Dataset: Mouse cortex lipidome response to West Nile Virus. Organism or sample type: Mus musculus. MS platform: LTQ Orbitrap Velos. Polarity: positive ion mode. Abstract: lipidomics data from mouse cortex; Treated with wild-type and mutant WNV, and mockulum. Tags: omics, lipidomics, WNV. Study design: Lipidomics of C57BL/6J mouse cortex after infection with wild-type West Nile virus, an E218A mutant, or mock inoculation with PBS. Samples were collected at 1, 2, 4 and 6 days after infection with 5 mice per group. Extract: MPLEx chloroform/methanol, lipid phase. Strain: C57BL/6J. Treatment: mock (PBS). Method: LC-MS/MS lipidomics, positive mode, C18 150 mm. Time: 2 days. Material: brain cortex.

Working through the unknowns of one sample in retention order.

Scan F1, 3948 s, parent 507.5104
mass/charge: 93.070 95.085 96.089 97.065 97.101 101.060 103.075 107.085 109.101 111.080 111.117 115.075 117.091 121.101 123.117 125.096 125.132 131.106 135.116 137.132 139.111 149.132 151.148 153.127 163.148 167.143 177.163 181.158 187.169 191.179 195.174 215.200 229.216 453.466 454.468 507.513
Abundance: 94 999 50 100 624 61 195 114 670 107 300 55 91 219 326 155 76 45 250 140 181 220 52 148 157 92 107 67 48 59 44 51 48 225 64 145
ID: Best ion formula, uncertain: C34H67O2+.
Fragment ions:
- 93.070 C7H9+
- 95.085 C7H11+
- 97.065 C6H9O+
- 97.101 C7H13+
- 101.060 C5H9O2+
- 103.075 C5H11O2+
- 107.085 C8H11+
- 109.101 C8H13+
- 111.080 C7H11O+
- 111.117 C8H15+
- 115.075 C6H11O2+
- 117.091 C6H13O2+
- 121.101 C9H13+
- 123.117 C9H15+
- 125.096 C8H13O+
- 125.132 C9H17+
- 131.106 C7H15O2+
- 135.116 C10H15+
- 137.132 C10H17+
- 139.111 C9H15O+
- 149.132 C11H17+
- 151.148 C11H19+
- 153.127 C10H17O+
- 163.148 C12H19+
- 167.143 C11H19O+
- 177.163 C13H21+
- 181.158 C12H21O+
- 187.169 C11H23O2+
- 191.179 C14H23+
- 195.174 C13H23O+
- 215.200 C13H27O2+
- 229.216 C14H29O2+
- 453.466 C30H61O2+ loss of C4H6
- 507.513 C34H67O2+ (precursor)

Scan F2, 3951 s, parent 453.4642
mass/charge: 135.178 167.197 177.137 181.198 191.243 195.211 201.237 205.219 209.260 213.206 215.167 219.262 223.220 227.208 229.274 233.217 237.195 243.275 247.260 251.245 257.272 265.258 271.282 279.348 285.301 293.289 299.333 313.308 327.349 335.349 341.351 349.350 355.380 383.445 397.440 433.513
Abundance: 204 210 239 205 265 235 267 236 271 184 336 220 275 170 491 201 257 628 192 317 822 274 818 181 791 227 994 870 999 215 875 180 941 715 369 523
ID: Best ion formula, uncertain: C30H61O2+. Some main peaks are unassigned, so the spectrum may be mixed.

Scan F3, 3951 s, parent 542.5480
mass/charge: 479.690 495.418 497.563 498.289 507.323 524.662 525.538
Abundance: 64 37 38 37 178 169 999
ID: Best ion formula, uncertain: C34H72NO3+. This scan alone may not settle the call. Some main peaks are unassigned, so the spectrum may be mixed.

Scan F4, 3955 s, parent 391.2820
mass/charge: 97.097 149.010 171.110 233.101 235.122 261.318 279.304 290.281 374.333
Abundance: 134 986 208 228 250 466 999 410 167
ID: Best ion formula, uncertain: C24H39O4+. This scan alone may not settle the call.

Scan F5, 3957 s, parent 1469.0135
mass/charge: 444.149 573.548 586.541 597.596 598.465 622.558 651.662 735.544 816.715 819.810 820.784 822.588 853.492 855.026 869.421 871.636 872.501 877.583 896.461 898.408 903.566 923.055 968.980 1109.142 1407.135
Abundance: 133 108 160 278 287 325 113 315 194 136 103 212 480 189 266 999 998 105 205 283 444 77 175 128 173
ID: Best ion formula, uncertain: C81H148NO17P2+. Some main peaks are unassigned, so the spectrum may be mixed.

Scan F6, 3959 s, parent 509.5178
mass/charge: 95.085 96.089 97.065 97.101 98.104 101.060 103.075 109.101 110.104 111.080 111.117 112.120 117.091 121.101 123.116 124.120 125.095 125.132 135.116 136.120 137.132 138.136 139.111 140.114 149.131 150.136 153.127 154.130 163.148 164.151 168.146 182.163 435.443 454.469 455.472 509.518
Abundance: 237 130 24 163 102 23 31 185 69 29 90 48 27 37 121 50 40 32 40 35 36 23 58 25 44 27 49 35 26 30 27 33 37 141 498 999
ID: Fragments with one fitting formula: 163.148 C12H19+, 149.131 C11H17+, 139.111 C9H15O+, 137.132 C10H17+, 135.116 C10H15+, 125.132 C9H17+, 123.116 C9H15+, 121.101 C9H13+, 117.091 C6H13O2+, 111.117 C8H15+, 109.101 C8H13+, 103.075 C5H11O2+, 97.101 C7H13+, 95.085 C7H11+.

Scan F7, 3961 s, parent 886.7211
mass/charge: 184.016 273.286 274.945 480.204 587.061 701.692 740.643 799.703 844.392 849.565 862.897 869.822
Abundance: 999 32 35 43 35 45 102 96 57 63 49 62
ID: Tentatively the lipid PC 43:1 (C51H100NO8P, [M+H]+). This scan alone may not settle the call.
Fragment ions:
- 184.016 C7H7NO3P+
- 701.692 C44H94O3P+

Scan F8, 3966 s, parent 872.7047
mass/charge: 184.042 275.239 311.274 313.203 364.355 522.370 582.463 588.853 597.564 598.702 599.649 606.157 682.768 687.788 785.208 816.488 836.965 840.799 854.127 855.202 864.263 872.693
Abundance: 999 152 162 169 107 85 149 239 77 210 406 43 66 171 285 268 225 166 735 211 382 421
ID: Best ion formula, uncertain: C50H99NO8P+. This scan alone may not settle the call.

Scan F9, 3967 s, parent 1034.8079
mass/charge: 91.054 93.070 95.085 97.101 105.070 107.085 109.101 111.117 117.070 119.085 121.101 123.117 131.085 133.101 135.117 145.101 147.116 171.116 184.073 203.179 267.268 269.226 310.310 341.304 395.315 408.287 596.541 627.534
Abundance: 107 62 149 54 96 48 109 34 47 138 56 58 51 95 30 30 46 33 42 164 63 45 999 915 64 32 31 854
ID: Fragments with one fitting formula: 133.101 C10H13+, 131.085 C10H11+, 123.117 C9H15+, 121.101 C9H13+, 119.085 C9H11+, 109.101 C8H13+, 105.070 C8H9+, 97.101 C7H13+, 95.085 C7H11+, 93.070 C7H9+, 91.054 C7H7+.

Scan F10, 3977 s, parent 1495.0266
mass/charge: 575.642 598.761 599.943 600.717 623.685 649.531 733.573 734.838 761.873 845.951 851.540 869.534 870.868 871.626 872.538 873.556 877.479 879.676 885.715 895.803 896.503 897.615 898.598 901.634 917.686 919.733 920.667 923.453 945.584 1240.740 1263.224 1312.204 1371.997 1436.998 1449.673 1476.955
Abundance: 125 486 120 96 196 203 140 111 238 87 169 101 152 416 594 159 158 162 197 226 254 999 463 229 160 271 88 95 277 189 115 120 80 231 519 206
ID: Best ion formula, uncertain: C83H150NO17P2+. Some main peaks are unassigned, so the spectrum may be mixed.

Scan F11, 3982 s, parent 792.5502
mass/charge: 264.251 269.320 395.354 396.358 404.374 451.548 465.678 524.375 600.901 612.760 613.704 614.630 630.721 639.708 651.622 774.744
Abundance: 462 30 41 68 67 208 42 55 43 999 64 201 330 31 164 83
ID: Best ion formula, uncertain: C45H79NO8P+. Some main peaks are unassigned, so the spectrum may be mixed.

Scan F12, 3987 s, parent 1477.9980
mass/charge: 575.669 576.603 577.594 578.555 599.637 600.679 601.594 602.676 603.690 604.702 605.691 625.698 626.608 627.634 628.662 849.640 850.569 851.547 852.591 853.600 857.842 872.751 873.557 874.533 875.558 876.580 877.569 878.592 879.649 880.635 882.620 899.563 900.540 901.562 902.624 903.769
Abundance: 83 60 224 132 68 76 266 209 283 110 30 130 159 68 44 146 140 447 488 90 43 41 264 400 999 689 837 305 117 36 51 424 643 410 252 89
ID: Best ion formula, uncertain: C81H148NaO17P2+. This scan alone may not settle the call. Some main peaks are unassigned, so the spectrum may be mixed.

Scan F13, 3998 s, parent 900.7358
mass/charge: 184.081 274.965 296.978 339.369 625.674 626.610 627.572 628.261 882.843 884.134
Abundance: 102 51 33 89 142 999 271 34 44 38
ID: Tentatively the lipid PC 44:1 (C52H102NO8P, [M+H]+). This scan alone may not settle the call.
Fragment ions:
- 626.610 C39H80NO4+

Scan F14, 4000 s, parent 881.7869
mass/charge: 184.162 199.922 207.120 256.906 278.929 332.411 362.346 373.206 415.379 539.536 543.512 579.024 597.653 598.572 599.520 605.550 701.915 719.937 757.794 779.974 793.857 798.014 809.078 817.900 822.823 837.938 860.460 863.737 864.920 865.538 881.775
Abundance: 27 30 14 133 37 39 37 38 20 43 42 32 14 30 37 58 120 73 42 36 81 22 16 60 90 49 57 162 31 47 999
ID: Best ion formula, uncertain: C53H105N2O7+. Another ion of the same compound would help confirm this.

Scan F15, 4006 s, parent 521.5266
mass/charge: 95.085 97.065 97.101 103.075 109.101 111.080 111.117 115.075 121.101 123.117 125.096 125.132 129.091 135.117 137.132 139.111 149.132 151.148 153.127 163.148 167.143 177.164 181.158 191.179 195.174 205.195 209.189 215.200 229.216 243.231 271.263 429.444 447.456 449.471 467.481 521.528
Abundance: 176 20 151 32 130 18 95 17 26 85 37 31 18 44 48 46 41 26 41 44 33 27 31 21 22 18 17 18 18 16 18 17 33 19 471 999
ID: Likely inorganic or metal-containing ion. This scan alone may not settle the call.

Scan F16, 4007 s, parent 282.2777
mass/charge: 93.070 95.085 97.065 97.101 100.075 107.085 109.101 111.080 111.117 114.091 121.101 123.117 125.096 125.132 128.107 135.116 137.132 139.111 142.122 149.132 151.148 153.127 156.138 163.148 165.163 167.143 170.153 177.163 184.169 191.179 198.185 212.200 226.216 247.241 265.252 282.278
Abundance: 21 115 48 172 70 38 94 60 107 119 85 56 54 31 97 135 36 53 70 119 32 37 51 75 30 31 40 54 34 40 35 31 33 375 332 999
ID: Tentatively the lipid FA 18:1 amide (C18H35NO, [M+H]+).
Fragment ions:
- 93.070 C7H9+
- 95.085 C7H11+
- 97.065 C6H9O+
- 97.101 C7H13+
- 100.075 C5H10NO+
- 107.085 C8H11+
- 109.101 C8H13+
- 111.080 C7H11O+
- 111.117 C8H15+
- 114.091 C6H12NO+
- 121.101 C9H13+
- 123.117 C9H15+
- 125.096 C8H13O+
- 125.132 C9H17+
- 128.107 C7H14NO+
- 135.116 C10H15+
- 137.132 C10H17+
- 139.111 C9H15O+
- 142.122 C8H16NO+
- 149.132 C11H17+
- 151.148 C11H19+
- 153.127 C10H17O+
- 156.138 C9H18NO+
- 165.163 C12H21+
- 167.143 C11H19O+
- 170.153 C10H20NO+
- 184.169 C11H22NO+ loss of C7H14
- 198.185 C12H24NO+ loss of C6H12
- 212.200 C13H26NO+ loss of C5H10
- 226.216 C14H28NO+ loss of C4H8
- 247.241 C18H31+ loss of H2O + NH3
- 265.252 C18H33O+ loss of NH3
- 282.278 C18H36NO+ (precursor)
